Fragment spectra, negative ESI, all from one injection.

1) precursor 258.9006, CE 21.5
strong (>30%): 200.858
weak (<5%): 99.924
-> Reads as inorganic or metal-containing ion. A better scan would help confirm this. RT 23.4 min.

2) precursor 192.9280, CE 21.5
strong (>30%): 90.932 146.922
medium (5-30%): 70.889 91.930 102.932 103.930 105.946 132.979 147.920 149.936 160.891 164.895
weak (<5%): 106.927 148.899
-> Reads as inorganic or metal-containing ion. RT 23.4 min.

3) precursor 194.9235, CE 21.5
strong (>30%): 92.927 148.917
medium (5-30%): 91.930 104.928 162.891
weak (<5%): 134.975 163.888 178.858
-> Reads as inorganic or metal-containing ion. RT 23.5 min.

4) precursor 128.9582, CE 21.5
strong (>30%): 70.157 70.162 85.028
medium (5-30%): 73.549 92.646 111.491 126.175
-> Reads as inorganic or metal-containing ion. A better scan would help confirm this. The spectrum may be mixed. RT 23.5 min.

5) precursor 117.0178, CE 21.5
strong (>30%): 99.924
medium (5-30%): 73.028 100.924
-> Reads as inorganic or metal-containing ion. The spectrum may be mixed. RT 23.5 min.

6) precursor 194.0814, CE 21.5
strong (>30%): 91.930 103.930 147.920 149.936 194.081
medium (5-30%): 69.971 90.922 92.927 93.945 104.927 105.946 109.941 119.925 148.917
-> Reads as inorganic or metal-containing ion. The spectrum may be mixed. RT 23.6 min.

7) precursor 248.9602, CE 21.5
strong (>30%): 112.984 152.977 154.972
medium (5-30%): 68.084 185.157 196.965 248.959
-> Reads as inorganic or metal-containing ion. RT 23.6 min.

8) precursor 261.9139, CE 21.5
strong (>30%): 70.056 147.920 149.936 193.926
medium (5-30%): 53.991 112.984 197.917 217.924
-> Reads as inorganic or metal-containing ion. RT 23.6 min.

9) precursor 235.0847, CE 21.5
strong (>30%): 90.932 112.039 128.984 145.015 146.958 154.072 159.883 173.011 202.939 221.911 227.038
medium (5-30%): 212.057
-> Reads as inorganic or metal-containing ion. A better scan would help confirm this. RT 23.5 min.

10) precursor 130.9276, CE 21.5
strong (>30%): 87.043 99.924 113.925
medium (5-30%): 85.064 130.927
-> Reads as inorganic or metal-containing ion. The spectrum may be mixed. RT 23.6 min.

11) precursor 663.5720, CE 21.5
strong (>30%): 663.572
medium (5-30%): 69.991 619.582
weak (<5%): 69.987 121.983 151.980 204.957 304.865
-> Ion formula probably C45H75O3-. A better scan would help confirm this. RT 23.4 min.

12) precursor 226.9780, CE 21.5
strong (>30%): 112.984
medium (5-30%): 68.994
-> Reads as inorganic or metal-containing ion. A better scan would help confirm this. RT 23.6 min.

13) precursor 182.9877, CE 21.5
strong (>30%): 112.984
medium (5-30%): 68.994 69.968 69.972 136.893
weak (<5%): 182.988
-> Reads as inorganic or metal-containing ion. A better scan would help confirm this. RT 23.4 min.

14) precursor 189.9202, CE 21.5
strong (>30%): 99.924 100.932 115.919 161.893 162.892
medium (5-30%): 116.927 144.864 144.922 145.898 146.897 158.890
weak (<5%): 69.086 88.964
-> Reads as inorganic or metal-containing ion. RT 23.4 min.

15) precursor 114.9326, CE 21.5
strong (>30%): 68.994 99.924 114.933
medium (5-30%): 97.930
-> Reads as inorganic or metal-containing ion. A better scan would help confirm this. RT 23.4 min.

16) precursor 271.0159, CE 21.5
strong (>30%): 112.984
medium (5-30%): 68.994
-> Reads as inorganic or metal-containing ion. A better scan would help confirm this. RT 23.6 min.

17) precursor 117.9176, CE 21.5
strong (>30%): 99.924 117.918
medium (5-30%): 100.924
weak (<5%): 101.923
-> Reads as inorganic or metal-containing ion. A better scan would help confirm this. The spectrum may be mixed. RT 23.4 min.

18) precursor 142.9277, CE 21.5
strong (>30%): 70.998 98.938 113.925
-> Reads as inorganic or metal-containing ion. A better scan would help confirm this. RT 23.4 min.

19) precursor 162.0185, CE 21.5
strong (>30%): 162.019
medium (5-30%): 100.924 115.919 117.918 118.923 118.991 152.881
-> Reads as inorganic or metal-containing ion. RT 23.5 min.

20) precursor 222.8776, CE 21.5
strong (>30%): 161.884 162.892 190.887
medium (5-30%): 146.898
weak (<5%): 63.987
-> Reads as inorganic or metal-containing ion. RT 23.4 min.

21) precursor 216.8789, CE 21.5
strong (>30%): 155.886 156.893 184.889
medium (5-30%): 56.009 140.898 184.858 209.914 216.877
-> Reads as inorganic or metal-containing ion. RT 23.5 min.

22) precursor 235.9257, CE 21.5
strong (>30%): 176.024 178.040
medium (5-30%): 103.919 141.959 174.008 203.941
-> Reads as inorganic or metal-containing ion. A better scan would help confirm this. RT 23.6 min.

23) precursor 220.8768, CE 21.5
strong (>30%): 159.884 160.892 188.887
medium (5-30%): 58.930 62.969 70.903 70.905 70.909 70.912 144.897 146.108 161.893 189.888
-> Reads as inorganic or metal-containing ion. RT 23.5 min.

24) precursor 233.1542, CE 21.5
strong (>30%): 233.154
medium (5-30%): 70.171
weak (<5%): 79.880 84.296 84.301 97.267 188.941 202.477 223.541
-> Reads as inorganic or metal-containing ion. A better scan would help confirm this. RT 23.5 min.

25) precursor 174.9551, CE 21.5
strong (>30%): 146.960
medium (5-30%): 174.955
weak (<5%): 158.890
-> Reads as inorganic or metal-containing ion. RT 23.5 min.

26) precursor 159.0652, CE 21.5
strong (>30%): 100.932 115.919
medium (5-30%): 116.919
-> Reads as inorganic or metal-containing ion. The spectrum may be mixed. RT 23.5 min.

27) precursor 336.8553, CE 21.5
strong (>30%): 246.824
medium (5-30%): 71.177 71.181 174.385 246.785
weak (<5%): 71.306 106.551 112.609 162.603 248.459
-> Reads as inorganic or metal-containing ion. A better scan would help confirm this. RT 23.6 min.

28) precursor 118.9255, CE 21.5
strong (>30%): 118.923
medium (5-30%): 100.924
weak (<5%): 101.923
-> Reads as inorganic or metal-containing ion. A better scan would help confirm this. The spectrum may be mixed. RT 23.5 min.

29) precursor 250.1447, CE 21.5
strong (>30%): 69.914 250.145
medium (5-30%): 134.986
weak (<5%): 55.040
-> Reads as inorganic or metal-containing ion. A better scan would help confirm this. RT 23.6 min.

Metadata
Sample origin: Solanum lycopersicum
Instrument: Thermo Q Exactive Plus Orbitrap
Run details: extract: isopropanol/chloroform/methanol lipid extraction; material: roots; method: C30 reversed phase, negative mode; treatment: hypoxia (48 h waterlogging); strain: Moneymaker; chromatography: Reversed phase; Thermo Accucore C30 (150 x 2.1mm,2.6um)
Data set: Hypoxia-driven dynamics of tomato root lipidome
